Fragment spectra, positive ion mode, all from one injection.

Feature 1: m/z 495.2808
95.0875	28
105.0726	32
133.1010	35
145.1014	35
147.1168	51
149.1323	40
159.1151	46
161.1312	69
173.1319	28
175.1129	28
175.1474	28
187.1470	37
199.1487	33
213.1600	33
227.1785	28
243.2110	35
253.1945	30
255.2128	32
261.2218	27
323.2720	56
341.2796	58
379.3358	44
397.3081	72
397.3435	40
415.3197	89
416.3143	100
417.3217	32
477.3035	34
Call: Losses from the precursor: H3PO4 to 397.3081. RT = 5.7 min

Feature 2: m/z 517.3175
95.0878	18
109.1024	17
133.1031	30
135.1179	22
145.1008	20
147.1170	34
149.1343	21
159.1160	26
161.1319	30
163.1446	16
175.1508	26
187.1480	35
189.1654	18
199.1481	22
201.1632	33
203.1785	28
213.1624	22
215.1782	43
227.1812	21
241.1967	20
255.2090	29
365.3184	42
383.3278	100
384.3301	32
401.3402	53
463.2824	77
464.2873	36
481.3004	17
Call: Likely formula C27H48O7S ([M+H]+, ion C27H49O7S+). Estimated probability 0.94. RT = 5.3 min.
Peak assignments: 481.3004: C27H45O5S+ (loss of 2 H2O) | 255.2090: C19H27+ | 215.1782: C16H23+ | 213.1624: C16H21+ | 203.1785: C15H23+ | 201.1632: C15H21+ | 199.1481: C15H19+ | 187.1480: C14H19+ | 175.1508: C10H23S+ | 161.1319: C12H17+ | 159.1160: C12H15+ | 149.1343: C11H17+ | 147.1170: C11H15+ | 145.1008: C11H13+ | 135.1179: C10H15+ | 133.1031: C7H17S+ | 109.1024: C8H13+

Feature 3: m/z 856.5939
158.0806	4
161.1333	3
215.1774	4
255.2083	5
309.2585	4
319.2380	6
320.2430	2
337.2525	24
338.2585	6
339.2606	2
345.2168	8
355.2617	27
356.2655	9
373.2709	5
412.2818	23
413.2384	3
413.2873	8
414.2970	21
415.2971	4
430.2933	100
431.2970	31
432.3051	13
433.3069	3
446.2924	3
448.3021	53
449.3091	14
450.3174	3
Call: Composition C50H82NO10+; not identified further. Likely class: Steroids and steroid derivatives. A better scan would help confirm this. Estimated probability 0.92. RT = 5.0 min.
Peak assignments: 430.2933: C26H40NO4+ | 373.2709: C24H37O3+ | 355.2617: C24H35O2+ | 337.2525: C24H33O+ | 255.2083: C19H27+ | 215.1774: C16H23+

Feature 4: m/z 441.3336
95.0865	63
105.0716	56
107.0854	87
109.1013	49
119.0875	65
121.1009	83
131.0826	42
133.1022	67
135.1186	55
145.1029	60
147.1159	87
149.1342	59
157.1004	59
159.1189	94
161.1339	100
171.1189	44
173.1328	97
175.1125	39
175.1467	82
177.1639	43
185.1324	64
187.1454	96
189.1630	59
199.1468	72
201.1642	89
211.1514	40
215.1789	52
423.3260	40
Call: Best ion formula, uncertain: C29H45O3+. This ion alone may not settle the call. Estimated probability 0.72. RT = 5.6 min.
Peak assignments: 423.3260: C29H43O2+ (loss of H2O) | 215.1789: C16H23+ | 201.1642: C15H21+ | 199.1468: C15H19+ | 189.1630: C14H21+ | 185.1324: C14H17+ | 177.1639: C13H21+ | 175.1467: C13H19+ | 175.1125: C12H15O+ | 173.1328: C13H17+ | 161.1339: C12H17+ | 157.1004: C12H13+ | 149.1342: C11H17+ | 147.1159: C11H15+ | 145.1029: C11H13+ | 135.1186: C10H15+ | 133.1022: C10H13+ | 121.1009: C9H13+ | 109.1013: C8H13+ | 107.0854: C8H11+ | 105.0716: C8H9+ | 95.0865: C7H11+

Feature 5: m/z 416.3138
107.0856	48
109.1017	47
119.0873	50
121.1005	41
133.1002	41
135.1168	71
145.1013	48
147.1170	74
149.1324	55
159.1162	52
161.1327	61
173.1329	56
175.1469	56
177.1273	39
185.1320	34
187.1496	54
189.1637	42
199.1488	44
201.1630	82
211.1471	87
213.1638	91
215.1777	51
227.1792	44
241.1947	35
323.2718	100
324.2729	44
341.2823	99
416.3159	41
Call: Tentatively Glycolithocholic acid, CC(CCC(=O)NCC(=O)O)C1CCC2C3CCC4CC(O)CCC4(C)C3CCC12C or a related isomer (C26H43NO4, [M+H-H2O]+). Estimated probability 0.56. RT = 5.8 min.
Peak assignments: 416.3159: precursor | 341.2823: C24H37O+ (loss of C2H5NO2) | 323.2718: C24H35+ (loss of C2H7NO3) | 241.1947: C18H25+ | 227.1792: C17H23+ | 215.1777: C16H23+ | 213.1638: C16H21+ | 211.1471: C16H19+ | 201.1630: C15H21+ | 199.1488: C15H19+ | 189.1637: C14H21+ | 187.1496: C14H19+ | 185.1320: C14H17+ | 177.1273: C12H17O+ | 175.1469: C13H19+ | 173.1329: C13H17+ | 161.1327: C12H17+ | 159.1162: C12H15+ | 149.1324: C11H17+ | 147.1170: C11H15+ | 145.1013: C11H13+ | 135.1168: C10H15+ | 133.1002: C10H13+ | 121.1005: C9H13+ | 119.0873: C9H11+ | 109.1017: C8H13+ | 107.0856: C8H11+

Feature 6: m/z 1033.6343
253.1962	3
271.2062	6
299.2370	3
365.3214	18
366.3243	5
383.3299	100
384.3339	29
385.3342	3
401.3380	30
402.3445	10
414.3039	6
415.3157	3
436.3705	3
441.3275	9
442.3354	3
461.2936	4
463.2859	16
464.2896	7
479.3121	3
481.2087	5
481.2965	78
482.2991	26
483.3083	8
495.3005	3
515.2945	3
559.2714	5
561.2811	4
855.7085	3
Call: Best ion formula, uncertain: C54H97O14S2+. Estimated probability 0.57. RT = 5.4 min.
Peak assignments: 401.3380: C27H45O2+ | 383.3299: C27H43O+ | 271.2062: C19H27O+

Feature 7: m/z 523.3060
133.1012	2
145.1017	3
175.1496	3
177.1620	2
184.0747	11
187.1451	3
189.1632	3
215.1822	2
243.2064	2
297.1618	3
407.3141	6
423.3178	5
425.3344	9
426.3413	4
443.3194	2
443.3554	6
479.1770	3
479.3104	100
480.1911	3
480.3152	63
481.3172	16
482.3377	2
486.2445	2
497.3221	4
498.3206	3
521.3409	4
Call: Best ion formula, uncertain: C27H48NaO6S+. A better scan would help confirm this. RT = 6.1 min

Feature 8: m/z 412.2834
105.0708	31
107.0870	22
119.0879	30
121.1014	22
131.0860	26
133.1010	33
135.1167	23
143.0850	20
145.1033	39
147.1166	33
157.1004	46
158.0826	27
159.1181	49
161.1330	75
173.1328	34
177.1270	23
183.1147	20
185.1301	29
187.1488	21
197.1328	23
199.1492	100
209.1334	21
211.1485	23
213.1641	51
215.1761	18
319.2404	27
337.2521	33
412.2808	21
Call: Likely formula C26H41NO5 ([M+H-2H2O]+, ion C26H38NO3+). Estimated probability 0.88. RT = 5.0 min.
Peak assignments: 412.2808: precursor | 337.2521: C24H33O+ (loss of C2H5NO2) | 319.2404: C24H31+ (loss of C2H7NO3) | 213.1641: C16H21+ | 211.1485: C16H19+ | 209.1334: C16H17+ | 199.1492: C15H19+ | 197.1328: C15H17+ | 187.1488: C14H19+ | 177.1270: C12H17O+ | 173.1328: C13H17+ | 161.1330: C12H17+ | 159.1181: C12H15+ | 158.0826: C7H12NO3+ | 157.1004: C12H13+ | 147.1166: C11H15+ | 143.0850: C11H11+ | 135.1167: C10H15+ | 133.1010: C10H13+ | 131.0860: C10H11+ | 121.1014: C9H13+ | 107.0870: C8H11+ | 105.0708: C8H9+

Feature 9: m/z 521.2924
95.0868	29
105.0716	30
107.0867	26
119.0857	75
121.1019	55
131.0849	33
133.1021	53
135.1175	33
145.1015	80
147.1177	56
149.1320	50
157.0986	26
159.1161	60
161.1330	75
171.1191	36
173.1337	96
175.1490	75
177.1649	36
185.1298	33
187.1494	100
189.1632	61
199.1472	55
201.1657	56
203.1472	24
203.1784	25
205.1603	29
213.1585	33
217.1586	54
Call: By mass alone: 161.1330 C12H17+, 135.1175 C10H15+, 121.1019 C9H13+, 107.0867 C8H11+, 95.0868 C7H11+. RT = 5.3 min

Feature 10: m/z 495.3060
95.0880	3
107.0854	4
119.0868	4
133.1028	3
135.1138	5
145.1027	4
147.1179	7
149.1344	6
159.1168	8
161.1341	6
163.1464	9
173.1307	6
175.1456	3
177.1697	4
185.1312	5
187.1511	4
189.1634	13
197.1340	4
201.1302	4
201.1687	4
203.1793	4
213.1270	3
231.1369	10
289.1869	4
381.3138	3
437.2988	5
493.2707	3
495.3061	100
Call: Likely formula C29H44O5 ([M+Na]+, ion C29H44NaO5+). This ion alone may not settle the call. Estimated probability 0.79. RT = 5.2 min.
Peak assignments: 495.3061: precursor | 437.2988: C27H42NaO3+ (loss of C2H2O2) | 197.1340: C15H17+ | 161.1341: C12H17+ | 159.1168: C12H15+ | 149.1344: C11H17+ | 147.1179: C11H15+ | 145.1027: C11H13+ | 133.1028: C10H13+ | 119.0868: C9H11+ | 107.0854: C8H11+

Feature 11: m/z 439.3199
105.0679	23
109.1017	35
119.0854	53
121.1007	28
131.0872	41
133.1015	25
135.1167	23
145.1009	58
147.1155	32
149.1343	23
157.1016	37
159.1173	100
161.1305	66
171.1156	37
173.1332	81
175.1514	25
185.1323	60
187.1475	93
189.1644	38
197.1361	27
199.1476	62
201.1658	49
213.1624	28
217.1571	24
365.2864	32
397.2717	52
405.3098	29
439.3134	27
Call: Composition C29H43O3+; not identified further. A better scan would help confirm this. Estimated probability 0.98. RT = 6.1 min.
Peak assignments: 397.2717: C26H37O3+ (loss of C3H6) | 365.2864: C26H37O+ (loss of C3H6O2) | 217.1571: C15H21O+ | 213.1624: C16H21+ | 201.1658: C15H21+ | 199.1476: C15H19+ | 189.1644: C14H21+ | 187.1475: C14H19+ | 185.1323: C14H17+ | 173.1332: C13H17+ | 171.1156: C13H15+ | 159.1173: C12H15+ | 157.1016: C12H13+ | 149.1343: C11H17+ | 147.1155: C11H15+ | 145.1009: C11H13+ | 135.1167: C10H15+ | 133.1015: C10H13+ | 131.0872: C10H11+ | 121.1007: C9H13+ | 119.0854: C9H11+ | 109.1017: C8H13+

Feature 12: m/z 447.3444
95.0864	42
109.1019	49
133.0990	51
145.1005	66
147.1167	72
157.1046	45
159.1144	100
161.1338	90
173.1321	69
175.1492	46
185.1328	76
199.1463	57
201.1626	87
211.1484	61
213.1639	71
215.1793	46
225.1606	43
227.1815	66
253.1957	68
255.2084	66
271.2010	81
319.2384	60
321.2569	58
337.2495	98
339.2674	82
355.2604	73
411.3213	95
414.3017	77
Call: Best ion formula, uncertain: C28H47O4+. Estimated probability 0.55. RT = 6.3 min.
Peak assignments: 255.2084: C19H27+ | 227.1815: C17H23+ | 215.1793: C16H23+ | 213.1639: C16H21+ | 211.1484: C16H19+ | 201.1626: C15H21+ | 199.1463: C15H19+ | 185.1328: C14H17+ | 175.1492: C13H19+ | 173.1321: C13H17+ | 161.1338: C12H17+ | 147.1167: C11H15+ | 145.1005: C11H13+ | 109.1019: C8H13+ | 95.0864: C7H11+

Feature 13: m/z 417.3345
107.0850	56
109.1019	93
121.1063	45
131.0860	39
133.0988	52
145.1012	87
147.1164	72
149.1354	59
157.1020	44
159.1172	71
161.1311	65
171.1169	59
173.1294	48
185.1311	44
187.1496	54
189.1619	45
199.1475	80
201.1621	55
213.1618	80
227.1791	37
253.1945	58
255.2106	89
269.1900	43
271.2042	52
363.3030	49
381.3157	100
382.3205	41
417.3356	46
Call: Likely formula C27H48O5 ([M+H-2H2O]+, ion C27H45O3+). Estimated probability 0.71. RT = 5.9 min.
Peak assignments: 417.3356: precursor | 381.3157: C27H41O+ (loss of 2 H2O) | 363.3030: C27H39+ (loss of 3 H2O) | 271.2042: C19H27O+ | 255.2106: C19H27+ | 227.1791: C17H23+ | 213.1618: C16H21+ | 201.1621: C15H21+ | 199.1475: C15H19+ | 189.1619: C14H21+ | 187.1496: C14H19+ | 185.1311: C14H17+ | 171.1169: C13H15+ | 161.1311: C12H17+ | 159.1172: C12H15+ | 157.1020: C12H13+ | 147.1164: C11H15+ | 145.1012: C11H13+ | 131.0860: C10H11+ | 109.1019: C8H13+ | 107.0850: C8H11+
Ranked candidates for C27H48O5 [M+H-2H2O]+: 5b-Cholestane-3a,7a,12a,24,25-pentol, CC(CCC(O)C(C)(C)O)C1CCC2C3C(O)CC4CC(O)CCC4(C)C3CC(O)C12C (5%) | 5b-Cholestane-3a,7a,12a,23R,25-pentol, CC(CC(O)CC(C)(C)O)C1CCC2C3C(O)CC4CC(O)CCC4(C)C3CC(O)C12C (5%) | not listed (90%)

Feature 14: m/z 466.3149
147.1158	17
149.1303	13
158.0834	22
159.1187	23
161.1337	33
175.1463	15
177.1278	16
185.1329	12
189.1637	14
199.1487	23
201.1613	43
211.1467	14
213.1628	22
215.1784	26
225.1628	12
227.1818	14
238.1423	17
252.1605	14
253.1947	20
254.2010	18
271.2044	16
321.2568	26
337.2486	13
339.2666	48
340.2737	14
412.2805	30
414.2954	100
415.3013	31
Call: [M+H]+ of C26H43NO6; probably glycocholic acid, CC(CCC(=O)NCC(=O)O)C1CCC2C3C(O)CC4CC(O)CCC4(C)C3CC(O)C12C or a near isomer. Estimated probability 0.84. RT = 5.0 min.
Peak assignments: 339.2666: C24H35O+ | 321.2568: C24H33+ | 271.2044: C19H27O+ | 253.1947: C19H25+ | 252.1605: C14H22NO3+ | 238.1423: C13H20NO3+ | 227.1818: C17H23+ | 225.1628: C17H21+ | 215.1784: C16H23+ | 213.1628: C16H21+ | 211.1467: C16H19+ | 199.1487: C15H19+ | 189.1637: C14H21+ | 185.1329: C14H17+ | 177.1278: C12H17O+ | 161.1337: C12H17+ | 159.1187: C12H15+ | 147.1158: C11H15+

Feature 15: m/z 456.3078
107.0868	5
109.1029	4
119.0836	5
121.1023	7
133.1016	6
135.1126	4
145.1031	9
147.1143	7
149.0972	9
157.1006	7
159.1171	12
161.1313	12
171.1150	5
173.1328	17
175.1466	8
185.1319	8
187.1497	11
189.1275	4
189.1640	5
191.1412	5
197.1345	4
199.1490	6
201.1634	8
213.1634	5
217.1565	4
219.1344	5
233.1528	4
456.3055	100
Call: Formula candidates: C26H43NNaO4+ (95% of fragment height). By mass alone: 121.1023 C9H13+, 109.1029 C8H13+, 107.0868 C8H11+. RT = 5.7 min

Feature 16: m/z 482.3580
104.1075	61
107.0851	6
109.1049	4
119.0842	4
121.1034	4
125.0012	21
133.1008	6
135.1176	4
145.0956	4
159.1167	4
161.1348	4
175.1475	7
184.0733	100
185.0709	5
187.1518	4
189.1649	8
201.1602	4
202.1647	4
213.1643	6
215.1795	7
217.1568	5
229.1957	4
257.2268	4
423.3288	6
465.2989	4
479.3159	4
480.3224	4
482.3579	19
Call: Likely formula C24H52NO6P ([M+H]+, ion C24H53NO6P+). A better scan would help confirm this. Estimated probability 0.88. RT = 6.0 min.
Peak assignments: 482.3579: precursor | 257.2268: C19H29+ | 217.1568: C15H21O+ | 215.1795: C16H23+ | 213.1643: C16H21+ | 189.1649: C14H21+ | 184.0733: C5H15NO4P+ | 175.1475: C13H19+ | 159.1167: C12H15+ | 133.1008: C10H13+ | 125.0012: C2H6O4P+ | 107.0851: C8H11+ | 104.1075: C5H14NO+

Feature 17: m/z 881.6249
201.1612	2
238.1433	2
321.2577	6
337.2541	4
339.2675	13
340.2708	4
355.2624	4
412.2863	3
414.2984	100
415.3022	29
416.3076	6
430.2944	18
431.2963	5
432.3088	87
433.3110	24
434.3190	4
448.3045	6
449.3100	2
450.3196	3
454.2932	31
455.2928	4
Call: Tentatively CC(CCC(=O)NCC(=O)OC1CCC2(C)C(C1)CC(O)C1C2CCC2(C)C(C(C)CCC(=O)NCC(=O)O)CCC12)C1CCC2C3C(O)CC4CC(O)CCC4(C)C3CCC12C or a related isomer (C52H84N2O9, [M+H]+). Estimated probability 0.51. RT = 5.8 min.
Peak assignments: 454.2932: C28H40NO4+ | 432.3088: C26H42NO4+ | 430.2944: C26H40NO4+ | 414.2984: C26H40NO3+ | 321.2577: C24H33+
Ranked candidates for C52H84N2O9 [M+H]+: CC(CCC(=O)NCC(=O)OC1CCC2(C)C(C1)CC(O)C1C2CCC2(C)C(C(C)CCC(=O)NCC(=O)O)CCC12)C1CCC2C3C(O)CC4CC(O)CCC4(C)C3CCC12C (35%) | CC(CCC(=O)NCC(=O)O)C1CCC2C3C(O)CC4CC(OC(=O)CNC(=O)CCC(C)C5CCC6C7CCC8CC(O)CCC8(C)C7CC(O)C56C)CCC4(C)C3CCC12C (10%) | CC(CCC(=O)NCC(=O)OC1CCC2(C)C(CCC3C2CC(O)C2(C)C(C(C)CCC(=O)NCC(=O)O)CCC32)C1)C1CCC2C3CCC4CC(O)CCC4(C)C3CC(O)C12C (3%) | not listed (52%)

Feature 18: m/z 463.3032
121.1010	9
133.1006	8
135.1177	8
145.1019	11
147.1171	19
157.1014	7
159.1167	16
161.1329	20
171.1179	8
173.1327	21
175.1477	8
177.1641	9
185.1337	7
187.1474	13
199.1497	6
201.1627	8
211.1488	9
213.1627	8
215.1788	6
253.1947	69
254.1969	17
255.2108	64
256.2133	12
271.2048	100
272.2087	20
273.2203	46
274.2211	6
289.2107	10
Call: Best ion formula, uncertain: C27H43O6+. Estimated probability 0.53. RT = 5.2 min.
Peak assignments: 273.2203: C19H29O+ | 271.2048: C19H27O+ | 255.2108: C19H27+ | 253.1947: C19H25+ | 215.1788: C16H23+ | 213.1627: C16H21+ | 211.1488: C16H19+ | 201.1627: C15H21+ | 199.1497: C15H19+ | 187.1474: C14H19+ | 185.1337: C14H17+ | 177.1641: C13H21+ | 175.1477: C13H19+ | 173.1327: C13H17+ | 171.1179: C13H15+ | 161.1329: C12H17+ | 159.1167: C12H15+ | 157.1014: C12H13+ | 147.1171: C11H15+ | 145.1019: C11H13+ | 135.1177: C10H15+ | 133.1006: C10H13+ | 121.1010: C9H13+

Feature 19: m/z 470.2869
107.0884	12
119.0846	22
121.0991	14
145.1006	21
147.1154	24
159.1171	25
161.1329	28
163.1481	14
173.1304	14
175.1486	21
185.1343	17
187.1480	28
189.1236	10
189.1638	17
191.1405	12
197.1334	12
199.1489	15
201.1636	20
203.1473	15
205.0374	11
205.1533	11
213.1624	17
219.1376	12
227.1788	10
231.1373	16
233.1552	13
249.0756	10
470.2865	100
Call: Best ion formula, uncertain: C21H45NO8P+. This ion alone may not settle the call. Estimated probability 0.89. RT = 5.6 min.
Peak assignments: 470.2865: precursor | 233.1552: C15H21O2+ | 231.1373: C15H19O2+ | 227.1788: C17H23+ | 219.1376: C14H19O2+ | 213.1624: C16H21+ | 201.1636: C15H21+ | 199.1489: C15H19+ | 197.1334: C15H17+ | 189.1638: C14H21+ | 187.1480: C14H19+ | 185.1343: C14H17+ | 175.1486: C13H19+ | 163.1481: C12H19+ | 161.1329: C12H17+ | 159.1171: C12H15+ | 147.1154: C11H15+ | 145.1006: C11H13+ | 119.0846: C9H11+

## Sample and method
Source given for the study: animalia
Instrument: maXis
Preparation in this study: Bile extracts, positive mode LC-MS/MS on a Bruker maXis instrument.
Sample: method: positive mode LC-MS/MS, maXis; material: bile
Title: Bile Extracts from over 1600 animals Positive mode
